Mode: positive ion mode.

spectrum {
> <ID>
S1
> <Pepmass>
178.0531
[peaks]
136.0754: 0.12
114.0372: 0.12 (C5H8NS+ (CH2O2 + H2O lost))
91.0543: 0.09
89.0464: 0.13
88.0399: 1.00 (C3H6NO2+ (C3H6OS lost))
82.0653: 0.20 (C5H8N+ (CH4O3S lost))
81.0566: 0.16
80.0497: 0.15 (C5H6N+ (CH6O3S lost))
73.0286: 0.57 (C3H5O2+)
70.0293: 0.26 (C3H4NO+)
}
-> Tentatively S-(1-Propenyl)-cysteine sulfoxide, CC=C[S+]([O-])CC(N)C(=O)O (C6H11NO3S, [M+H]+). Confidence 0.51. Elutes at 0.3 min.
Candidates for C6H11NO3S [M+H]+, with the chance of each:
  S-(1-Propenyl)-cysteine sulfoxide, CC=C[S+]([O-])CC(N)C(=O)O, p=0.51
  none of these, p=0.49

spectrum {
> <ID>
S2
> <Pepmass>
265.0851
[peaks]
136.0616: 0.04
130.0499: 0.12 (C5H8NO3+)
121.0125: 0.03
120.0191: 0.04
119.0161: 1.00 (C4H7O2S+)
90.0373: 0.04
86.0963: 0.02
84.0447: 0.43 (C4H6NO+)
77.0059: 0.04 (C2H5OS+)
73.0289: 0.06 (C3H5O2+)
}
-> Likely Glutamyl-S-methylcysteine, CSCC(NC(=O)CCC(N)C(=O)O)C(=O)O (C9H16N2O5S, [M+H]+). Confidence 0.71. Elutes at 0.4 min.
Candidates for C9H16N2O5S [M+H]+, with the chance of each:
  Glutamyl-S-methylcysteine, CSCC(NC(=O)CCC(N)C(=O)O)C(=O)O, p=0.71
  none of these, p=0.29

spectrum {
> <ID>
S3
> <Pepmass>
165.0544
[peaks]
123.0440: 0.50
120.0533: 0.07
119.0483: 0.33 (C8H7O+ (CH2O2 lost))
109.0657: 0.05 (C7H9O+ (C2O2 lost))
105.0451: 0.14
96.0534: 0.06
95.0494: 1.00 (C6H7O+ (C3H2O2 lost))
91.0541: 0.41 (C7H7+ (C2H2O3 lost))
77.0396: 0.33
65.0389: 0.10 (C5H5+)
}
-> Composition C9H9O3+; not identified further. This scan alone may not settle the call. Confidence 0.97. Elutes at 0.4 min.

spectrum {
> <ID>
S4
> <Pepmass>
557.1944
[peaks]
280.1029: 0.10
279.1009: 0.87
262.0739: 0.14 (C10H16NO5S+)
216.0690: 0.13 (C9H14NO3S+)
151.0615: 0.06
150.0582: 1.00 (C5H12NO2S+)
133.0317: 0.26 (C5H9O2S+)
130.0498: 0.09 (C5H8NO3+)
104.0530: 0.17 (C4H10NS+)
84.0456: 0.05
}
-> Tentatively gamma-Glutamylmethionine, CSCCC(NC(=O)CCC(N)C(=O)O)C(=O)O (C10H18N2O5S, [2M+H]+). This ion alone may not settle the call. Confidence 0.65. Elutes at 0.5 min.

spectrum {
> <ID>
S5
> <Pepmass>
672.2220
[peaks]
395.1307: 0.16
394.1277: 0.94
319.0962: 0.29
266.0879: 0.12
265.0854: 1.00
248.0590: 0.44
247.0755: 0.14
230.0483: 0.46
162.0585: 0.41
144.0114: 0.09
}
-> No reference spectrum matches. Ranked ion formulas (unconfirmed): C32H38N3O11S+ (score 0.16, explains 98%). Elutes at 0.5 min.

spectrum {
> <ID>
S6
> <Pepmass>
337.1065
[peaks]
208.0643: 0.05 (C7H14NO4S+)
191.0374: 0.36 (C7H11O4S+)
190.0531: 0.04 (C7H12NO3S+)
162.0592: 0.05 (C6H12NO2S+)
144.0480: 0.06 (C6H10NOS+)
130.0505: 0.07 (C5H8NO3+)
121.0135: 0.03
120.0185: 0.06
119.0162: 1.00 (C4H7O2S+)
84.0446: 0.16 (C4H6NO+)
}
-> Likely Glutamyl-S-(C4H7O2)-Cysteine, CC(CSCC(NC(=O)CCC(N)C(=O)O)C(=O)O)C(=O)O or a close isomer (C12H20N2O7S, [M+H]+). Confidence 0.89. Elutes at 0.6 min.
Candidates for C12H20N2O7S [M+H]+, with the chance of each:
  Glutamyl-S-(C4H7O2)-Cysteine, CC(CSCC(NC(=O)CCC(N)C(=O)O)C(=O)O)C(=O)O, p=0.28
  none of these, p=0.72

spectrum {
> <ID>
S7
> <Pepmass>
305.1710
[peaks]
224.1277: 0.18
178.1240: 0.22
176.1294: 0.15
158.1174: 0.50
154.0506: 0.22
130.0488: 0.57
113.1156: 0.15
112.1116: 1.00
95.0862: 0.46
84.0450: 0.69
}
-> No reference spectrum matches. No confident formula. Neutral losses: C5H7NO3 to 176.1294. Fragments with one fitting formula: 158.1174 C8H16NO2+, 112.1116 C7H14N+. Elutes at 0.7 min.

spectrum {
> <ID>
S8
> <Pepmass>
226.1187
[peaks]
186.0908: 0.59
175.1190: 0.32
158.0926: 0.15 (C6H12N3O2+ (C4H4O lost))
143.0728: 0.13
130.0969: 0.09 (C5H12N3O+ (C5H4O2 lost))
120.0802: 1.00 (C8H10N+)
116.0713: 0.16 (C5H10NO2+)
103.0539: 0.15 (C8H7+)
91.0542: 0.11 (C7H7+)
84.0443: 0.33 (C4H6NO+)
}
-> Tentative composition C10H16N3O3+. This spectrum alone may not be enough to confirm it. Confidence 0.74. Elutes at 0.8 min.

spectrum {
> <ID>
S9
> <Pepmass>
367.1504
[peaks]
332.1122: 0.17 (C17H18NO6+ (H2O + NH3 lost))
229.0955: 0.43
218.0648: 0.24
188.0714: 1.00 (C11H10NO2+)
183.0923: 0.18 (C12H11N2+)
156.0820: 0.35
146.0606: 0.54 (C9H8NO+)
144.0796: 0.29
132.0793: 0.17
130.0652: 0.38 (C9H8N+)
}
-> Tentatively 1-beta-D-Glucopyranosyl-L-tryptophan, NC(Cc1cn(C2OC(CO)C(O)C(O)C2O)c2ccccc12)C(=O)O (C17H22N2O7, [M+H]+). Class: Nucleoside and nucleotide analogues. Confidence 0.69. Elutes at 0.9 min.
Candidates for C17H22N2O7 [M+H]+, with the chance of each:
  1-beta-D-Glucopyranosyl-L-tryptophan, NC(Cc1cn(C2OC(CO)C(O)C(O)C2O)c2ccccc12)C(=O)O, p=0.69
  Tryptophan 2-C-mannoside, NC(Cc1c(C2OC(CO)C(O)C(O)C2O)[nH]c2ccccc12)C(=O)O, p=0.09
  none of these, p=0.22

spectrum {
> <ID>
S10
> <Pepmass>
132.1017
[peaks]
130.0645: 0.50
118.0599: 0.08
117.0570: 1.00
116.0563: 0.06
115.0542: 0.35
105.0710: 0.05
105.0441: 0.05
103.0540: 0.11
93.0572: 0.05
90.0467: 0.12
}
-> Composition C6H14NO2+; not identified further. Much of the strong signal is not assigned to this ion. Elutes at 1.0 min.

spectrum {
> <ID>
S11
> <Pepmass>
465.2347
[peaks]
262.1464: 0.13
261.1441: 1.00 (C11H21N2O5+)
244.1180: 0.25 (C11H18NO5+)
198.1132: 0.26 (C10H16NO3+)
188.0711: 0.13 (C11H10NO2+)
170.1182: 0.05 (C9H16NO2+)
132.1019: 0.79 (C6H14NO2+)
130.0494: 0.11 (C5H8NO3+)
86.0965: 0.23 (C5H12N+)
84.0445: 0.09 (C4H6NO+)
}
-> Tentative composition C22H33N4O7+. Confidence 0.53. Elutes at 1.0 min.

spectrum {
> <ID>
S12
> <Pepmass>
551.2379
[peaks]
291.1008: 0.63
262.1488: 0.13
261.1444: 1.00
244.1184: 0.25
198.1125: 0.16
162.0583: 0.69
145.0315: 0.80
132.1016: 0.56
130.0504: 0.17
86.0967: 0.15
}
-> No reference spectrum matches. No confident formula. Fragments with one fitting formula: 132.1016 C6H14NO2+, 86.0967 C5H12N+. Possible markers: 86.0967 (leucine or isoleucine immonium). Elutes at 1.1 min.

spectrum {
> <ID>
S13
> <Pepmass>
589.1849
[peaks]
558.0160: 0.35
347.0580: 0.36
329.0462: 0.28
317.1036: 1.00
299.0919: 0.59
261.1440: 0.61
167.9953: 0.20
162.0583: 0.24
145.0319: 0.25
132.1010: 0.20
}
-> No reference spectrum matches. No confident formula. Elutes at 1.2 min.

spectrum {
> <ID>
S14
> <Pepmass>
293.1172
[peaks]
149.0412: 0.04
148.0494: 0.06
147.0472: 1.00 (C6H11O2S+)
145.0315: 0.17 (C6H9O2S+)
130.0486: 0.07
123.0789: 0.04
105.0001: 0.13 (C3H5O2S+)
99.0261: 0.04
86.9895: 0.17 (C3H3OS+)
84.0444: 0.43 (C4H6NO+)
}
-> Likely CCCSCC(NC(=O)CCC(N)C(=O)O)C(=O)O (C11H20N2O5S, [M+H]+). Class: Carboxylic acids and derivatives. Confidence 0.73. Elutes at 1.4 min.
Candidates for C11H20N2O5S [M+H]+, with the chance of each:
  CCCSCC(NC(=O)CCC(N)C(=O)O)C(=O)O, p=0.73
  none of these, p=0.27

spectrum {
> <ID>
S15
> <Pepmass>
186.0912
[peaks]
186.0914: 0.46 (precursor)
184.0751: 0.19
168.0819: 0.09
167.0737: 0.08
156.0805: 0.39 (C11H10N+ (CH2O lost))
143.0733: 0.58 (C10H9N+•)
142.0644: 0.16 (C10H8N+ (C2H4O lost))
131.0695: 0.18
130.0653: 1.00 (C9H8N+ (C3H4O lost))
103.0549: 0.13 (C8H7+ (C4H5NO lost))
}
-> Ion C12H12NO+, likely [M+H]+ of C12H11NO; structure open. Confidence 0.86. Elutes at 1.6 min.

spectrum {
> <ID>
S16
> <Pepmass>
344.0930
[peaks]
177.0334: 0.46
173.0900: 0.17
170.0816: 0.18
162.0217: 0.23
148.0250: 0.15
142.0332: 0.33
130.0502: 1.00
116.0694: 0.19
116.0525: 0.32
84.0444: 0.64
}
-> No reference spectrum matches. No confident formula. Fragments with one fitting formula: 170.0816 C8H12NO3+, 130.0502 C5H8NO3+, 84.0444 C4H6NO+. Possible markers: 84.0444 (glutamate or glutamine fragment). Elutes at 2.9 min.

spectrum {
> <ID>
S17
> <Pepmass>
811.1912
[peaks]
811.1921: 1.00 (precursor)
651.1415: 0.03
650.1336: 0.08 (C25H30O20+•)
649.1360: 0.58 (C27H30NaO17+)
622.0251: 0.02
488.0892: 0.04
487.0855: 0.37 (C21H20NaO12+)
303.0487: 0.02
191.0678: 0.02
185.0396: 0.03
}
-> Ion C33H40NaO22+, likely [M+Na]+ of C33H40O22; structure open. Class: Flavonoids. Confidence 0.97. Elutes at 3.0 min.
Candidates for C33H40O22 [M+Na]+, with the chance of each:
  O=c1c(OC2OC(CO)C(O)C(O)C2O)c(-c2ccc(O)c(O)c2)oc2cc(OC3OC(COC4OC(CO)C(O)C(O)C4O)C(O)C(O)C3O)cc(O)c12, p=0.06
  O=c1cc2oc(-c3cc(O)c(O)c(OC4OC(CO)C(O)C(O)C4O)c3)c(OC3OC(CO)C(O)C(O)C3O)cc-2c(OC2OC(CO)C(O)C(O)C2O)c1, p=0.05
  none of these, p=0.89

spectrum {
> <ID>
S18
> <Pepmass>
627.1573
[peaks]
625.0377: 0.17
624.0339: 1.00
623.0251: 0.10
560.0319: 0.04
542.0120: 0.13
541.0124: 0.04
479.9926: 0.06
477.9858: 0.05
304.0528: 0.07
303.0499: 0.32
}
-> Tentative composition C27H31O17+. Much of the strong signal is not assigned to this ion. Elutes at 3.0 min.

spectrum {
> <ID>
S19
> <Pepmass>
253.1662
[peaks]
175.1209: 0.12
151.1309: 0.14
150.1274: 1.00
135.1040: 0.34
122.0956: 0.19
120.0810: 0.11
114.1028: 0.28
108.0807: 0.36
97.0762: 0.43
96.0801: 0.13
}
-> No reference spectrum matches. Ranked ion formulas (unconfirmed): C12H21N4O2+ (score 0.13, explains 56%). Fragments with one fitting formula: 150.1274 C10H16N+, 120.0810 C8H10N+, 114.1028 C5H12N3+, 108.0807 C7H10N+, 97.0762 C5H9N2+. Elutes at 3.3 min.

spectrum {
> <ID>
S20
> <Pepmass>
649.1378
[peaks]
649.1373: 1.00 (precursor)
488.0847: 0.07
487.0866: 0.28 (C23H19O12+)
303.0477: 0.08 (C13H12NaO7+)
97.0280: 0.04 (C5H5O2+)
}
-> Likely Quercetin-3,4'-O-di-beta-glucoside, O=c1c(OC2OC(CO)C(O)C(O)C2O)c(-c2ccc(OC3OC(CO)C(O)C(O)C3O)c(O)c2)oc2cc(O)cc(O)c12 or a close isomer (C27H30O17, [M+Na]+). Confidence 0.78. Elutes at 3.5 min.
Candidates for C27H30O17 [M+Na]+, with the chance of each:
  q-Gal-glu, O=c1c(OC2OC(CO)C(O)C(O)C2O)c(-c2ccc(O)c(O)c2)oc2cc(OC3OC(CO)C(O)C(O)C3O)cc(O)c12, p=0.30
  Quercetin-3,4'-O-di-beta-glucoside, O=c1c(OC2OC(CO)C(O)C(O)C2O)c(-c2ccc(OC3OC(CO)C(O)C(O)C3O)c(O)c2)oc2cc(O)cc(O)c12, p=0.14
  Quercetin 7,4'-diglucoside, O=c1c(O)c(-c2ccc(OC3OC(CO)C(O)C(O)C3O)c(O)c2)oc2cc(OC3OC(CO)C(O)C(O)C3O)cc(O)c12, p=0.07
  none of these, p=0.49

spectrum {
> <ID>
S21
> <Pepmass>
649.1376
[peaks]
649.1373: 1.00 (precursor)
503.0518: 0.05
489.0928: 0.04
488.0892: 0.19
487.0855: 0.88 (C21H20NaO12+)
377.0194: 0.03
325.0319: 0.11 (C15H10NaO7+)
324.0253: 0.06
303.0484: 0.07 (C13H12NaO7+)
185.0406: 0.08
}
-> [M+Na]+ of C27H30O17; a weak lead is q-Gal-glu, O=c1c(OC2OC(CO)C(O)C(O)C2O)c(-c2ccc(O)c(O)c2)oc2cc(OC3OC(CO)C(O)C(O)C3O)cc(O)c12 or something close to it. Confidence 0.52. Elutes at 3.6 min.

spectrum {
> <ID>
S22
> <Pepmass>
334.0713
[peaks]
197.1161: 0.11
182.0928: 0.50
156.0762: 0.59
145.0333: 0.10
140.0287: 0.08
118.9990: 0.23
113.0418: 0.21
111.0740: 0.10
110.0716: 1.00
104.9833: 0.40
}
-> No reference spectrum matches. No confident formula. Fragments with one fitting formula: 110.0716 C5H8N3+. Possible markers: 110.0716 (histidine immonium). Elutes at 3.8 min.

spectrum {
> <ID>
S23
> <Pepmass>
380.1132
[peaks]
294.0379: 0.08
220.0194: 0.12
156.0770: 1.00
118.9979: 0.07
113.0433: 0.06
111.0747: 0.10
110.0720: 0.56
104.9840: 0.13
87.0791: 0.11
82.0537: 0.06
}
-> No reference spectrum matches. No confident formula. Fragments with one fitting formula: 156.0770 C6H10N3O2+. Elutes at 4.1 min.

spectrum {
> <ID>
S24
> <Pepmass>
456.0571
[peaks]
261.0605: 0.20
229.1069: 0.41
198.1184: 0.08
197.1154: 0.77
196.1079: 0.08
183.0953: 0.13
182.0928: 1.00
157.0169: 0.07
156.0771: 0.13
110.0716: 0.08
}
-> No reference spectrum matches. No confident formula. Fragments with one fitting formula: 156.0771 C6H10N3O2+, 110.0716 C5H8N3+. Elutes at 4.3 min.

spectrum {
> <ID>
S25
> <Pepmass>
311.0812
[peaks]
311.0808: 0.15 (precursor)
245.1028: 0.11 (C12H13N4O2+ (H2O2S lost))
218.0231: 0.10 (C6H8N3O4S+ (C6H7N lost))
173.0585: 0.07
157.0794: 0.07
156.0768: 1.00 (C6H10N3O2+)
156.0114: 0.37 (C6H6NO2S+)
154.0612: 0.10 (C6H8N3O2+)
108.0445: 0.33 (C6H6NO+)
92.0497: 0.16 (C6H6N+)
}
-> Likely Sulfadimethoxine, COc1cc(NS(=O)(=O)c2ccc(N)cc2)nc(OC)n1 (C12H14N4O4S, [M+H]+). Confidence 0.79. Elutes at 4.3 min.
Candidates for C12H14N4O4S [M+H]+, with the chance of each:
  Sulfadimethoxine, COc1cc(NS(=O)(=O)c2ccc(N)cc2)nc(OC)n1, p=0.79
  sulphamoprine, COc1cc(OC)nc(NS(=O)(=O)c2ccc(N)cc2)n1, p=0.09
  Sulfadoxine, COc1ncnc(NS(=O)(=O)c2ccc(N)cc2)c1OC, p=0.05
  none of these, p=0.07

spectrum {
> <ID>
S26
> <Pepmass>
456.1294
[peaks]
219.0799: 0.58
202.0533: 0.70 (C8H12NO3S+)
179.0488: 0.34
177.0334: 0.19
170.0816: 0.96 (C8H12NO3+)
162.0215: 0.43 (C5H8NO3S+)
149.0453: 1.00
130.0499: 0.22 (C5H8NO3+)
116.0531: 0.48 (C5H10NS+)
73.0113: 0.69 (C3H5S+)
}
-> Tentative composition C16H30N3O6S3+. Class: Carboxylic acids and derivatives. Confidence 0.69. Elutes at 4.6 min.

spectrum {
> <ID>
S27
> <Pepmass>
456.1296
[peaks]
219.0798: 0.55
202.0533: 0.98 (C8H12NO3S+)
179.0482: 0.36
170.0812: 0.98 (C8H12NO3+)
162.0232: 0.49
149.0454: 1.00
130.0507: 0.40 (C5H8NO3+)
116.0519: 0.68 (C5H10NS+)
106.9974: 0.23
73.0109: 0.88 (C3H5S+)
}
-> Tentative composition C16H30N3O6S3+. Confidence 0.69. Elutes at 4.6 min.

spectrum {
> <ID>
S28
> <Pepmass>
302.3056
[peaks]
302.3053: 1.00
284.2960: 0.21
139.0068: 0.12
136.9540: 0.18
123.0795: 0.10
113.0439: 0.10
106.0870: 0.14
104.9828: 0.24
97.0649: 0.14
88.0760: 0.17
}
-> Tentative composition C18H40NO2+. Elutes at 6.5 min.

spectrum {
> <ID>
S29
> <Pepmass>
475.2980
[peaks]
419.2373: 0.05
365.1760: 0.04
364.1757: 0.23
363.1718: 0.84 (C20H28O4P+)
308.1125: 0.18
307.1102: 0.98 (C16H20O4P+)
252.0496: 0.18
251.0470: 1.00 (C12H12O4P+)
197.0787: 0.04
137.0578: 0.03
}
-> Ion C28H44O4P+, likely [M+H]+ of C28H43O4P; structure open. Confidence 0.89. Elutes at 8.3 min.
Candidates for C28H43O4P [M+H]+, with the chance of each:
  bis(2,4-ditert-butylphenyl) hydrogen phosphate, CC(C)(C)c1ccc(OP(=O)(O)Oc2ccc(C(C)(C)C)cc2C(C)(C)C)c(C(C)(C)C)c1, p=0.30
  bis(2,6-ditert-butylphenyl) hydrogen phosphate, CC(C)(C)c1cccc(C(C)(C)C)c1OP(=O)(O)Oc1c(C(C)(C)C)cccc1C(C)(C)C, p=0.07
  CC(C)(C)CC(C)(C)c1ccc(OP(=O)(O)Oc2ccc(C(C)(C)CC(C)(C)C)cc2)cc1, p=0.04
  bis(3,5-ditert-butylphenyl) hydrogen phosphate, CC(C)(C)c1cc(OP(=O)(O)Oc2cc(C(C)(C)C)cc(C(C)(C)C)c2)cc(C(C)(C)C)c1, p=0.03
  none of these, p=0.56

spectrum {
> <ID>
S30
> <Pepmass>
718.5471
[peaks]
557.4965: 0.15
556.4934: 0.39 (C33H66NO5+)
539.4844: 0.37
538.4841: 1.00 (C33H64NO4+)
520.4741: 0.18 (C33H62NO3+)
298.2733: 0.19 (C18H36NO2+)
280.2633: 0.35 (C18H34NO+)
262.2538: 0.29 (C18H32N+)
258.2417: 0.08
197.0783: 0.11
}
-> A weak lead: HexCer 33:1;O4, C39H75NO10, [M+H]+. Confidence 0.59. Elutes at 9.2 min.

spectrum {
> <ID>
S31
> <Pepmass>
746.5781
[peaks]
585.5305: 0.18
584.5243: 0.42 (C35H70NO5+)
567.5186: 0.46
566.5145: 1.00 (C35H68NO4+)
548.5045: 0.20 (C35H66NO3+)
312.2903: 0.22 (C19H38NO2+)
294.2794: 0.40 (C19H36NO+)
276.2686: 0.20 (C19H34N+)
272.2597: 0.12
123.0417: 0.10
}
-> A weak lead: HexCer 35:1;O4, C41H79NO10, [M+H]+. Confidence 0.52. Elutes at 9.7 min.

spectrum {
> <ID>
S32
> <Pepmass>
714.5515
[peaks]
696.5417: 0.06 (C40H74NO8+ (H2O lost))
535.4913: 0.06
534.4891: 0.17 (C34H64NO3+)
518.4911: 0.07
517.4805: 0.08
516.4771: 0.20 (C34H62NO2+)
280.2628: 0.13 (C18H34NO+)
263.2567: 0.18
262.2532: 1.00 (C18H32N+)
250.2535: 0.10 (C17H32N+)
}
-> A weak lead: HexCer 34:2;O3, C40H75NO9, [M+H]+. Confidence 0.53. Elutes at 9.8 min.

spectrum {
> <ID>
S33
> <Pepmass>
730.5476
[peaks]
572.5250: 0.36 (C34H70NO5+)
554.5146: 1.00 (C34H68NO4+)
551.4865: 0.27
550.4827: 0.56 (C34H64NO4+)
536.5050: 0.27 (C34H66NO3+)
300.2898: 0.32 (C18H38NO2+)
282.2797: 0.52 (C18H36NO+)
264.2701: 0.27
209.0779: 0.23
123.0422: 0.21
}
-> Ion C40H76NO10+, likely [M+H]+ of C40H75NO10; structure open. Confidence 0.90. Elutes at 9.9 min.

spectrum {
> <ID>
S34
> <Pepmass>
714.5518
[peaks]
696.5402: 0.06 (C40H74NO8+ (H2O lost))
534.4883: 0.13 (C34H64NO3+)
518.4901: 0.05
517.4802: 0.07
516.4777: 0.20 (C34H62NO2+)
280.2639: 0.11 (C18H34NO+)
272.2592: 0.06 (C16H34NO2+)
263.2564: 0.20
262.2533: 1.00 (C18H32N+)
250.2536: 0.10 (C17H32N+)
}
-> A weak lead: HexCer 34:2;O3, C40H75NO9, [M+H]+. Confidence 0.53. Elutes at 9.9 min.

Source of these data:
Source given for the study: Homo sapiens
Instrument: maXis
Study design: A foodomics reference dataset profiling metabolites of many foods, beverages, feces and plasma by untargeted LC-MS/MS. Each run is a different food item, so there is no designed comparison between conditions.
This injection: method: C18 RP-UHPLC, positive polarity, Bruker maXis Impact; material: winter.onions; extract: ethanol
Data set: CIAO C18-LC-MS/MS Positive Polarity
MassIVE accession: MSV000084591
